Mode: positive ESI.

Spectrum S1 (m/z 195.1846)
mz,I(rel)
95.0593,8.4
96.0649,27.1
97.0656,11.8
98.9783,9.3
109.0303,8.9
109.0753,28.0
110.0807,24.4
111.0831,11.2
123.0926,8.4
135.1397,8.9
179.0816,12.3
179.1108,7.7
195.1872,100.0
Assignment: Ion formula probably C12H23N2+. RT = 4.3 min

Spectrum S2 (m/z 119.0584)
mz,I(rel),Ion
92.0510,18.3,C6H6N+ loss of HCN
117.0465,14.8,
119.0601,100.0,C7H7N2+ precursor
Assignment: Ion formula probably C7H7N2+. This scan alone may not settle the call. RT = 4.7 min

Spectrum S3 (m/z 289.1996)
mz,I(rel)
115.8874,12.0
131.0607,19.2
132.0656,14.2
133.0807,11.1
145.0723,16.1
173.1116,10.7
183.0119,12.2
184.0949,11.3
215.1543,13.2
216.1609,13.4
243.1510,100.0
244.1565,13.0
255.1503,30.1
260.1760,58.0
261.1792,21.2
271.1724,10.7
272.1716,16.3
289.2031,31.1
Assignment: Ranked ion formulas (unconfirmed): C16H25N4O+ (score 0.49, explains 43%). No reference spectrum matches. RT = 2.6 min

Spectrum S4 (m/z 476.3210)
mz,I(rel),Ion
147.1155,7.0,C11H15+
199.9414,4.0,
223.8680,4.0,
231.0927,4.0,
235.0534,15.9,
236.0527,9.9,
253.0650,4.6,
291.1169,59.2,
292.1214,8.8,
309.1260,4.0,
311.2939,4.8,
316.1815,4.1,C21H22N3+ loss of C9H20O2
316.7486,4.9,
347.1779,100.0,C22H23N2O2+ loss of C8H19N
348.1801,25.7,
403.2422,47.8,C26H31N2O2+ loss of C4H11N
404.2431,16.2,
460.3007,5.4,C29H38N3O2+ loss of CH4
Assignment: Ion formula probably C30H42N3O2+. This scan alone may not settle the call. RT = 10.1 min

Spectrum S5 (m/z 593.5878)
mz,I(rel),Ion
105.0071,10.4,
133.0838,10.4,
171.1334,9.2,
184.8953,9.0,
186.9945,11.9,
196.0613,13.8,
261.8798,10.6,
269.0003,11.5,
282.2946,10.4,
283.2850,10.4,
308.3036,9.6,
309.3266,34.4,C20H41N2+
310.3099,100.0,C20H40NO+
311.3123,14.8,
327.3445,25.7,
328.3419,11.3,
518.8411,10.0,
533.5192,9.4,
Assignment: Ion formula probably C38H77N2O2+. This scan alone may not settle the call. RT = 9.7 min.
Chance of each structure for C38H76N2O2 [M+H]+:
  CCCCCCCCCCCCCCCCCC(=O)NCCNC(=O)CCCCCCCCCCCCCCCCC (0.30)
  CC(C)CCCCCCCCCCCCCCC(=O)NCCNC(=O)CCCCCCCCCCCCCCC(C)C (0.05)
  other (0.65)

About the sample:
Acquired on: impact
Method: injection 20 uL
Material: sea surface water
Extract: C18 solid-phase filter
Title: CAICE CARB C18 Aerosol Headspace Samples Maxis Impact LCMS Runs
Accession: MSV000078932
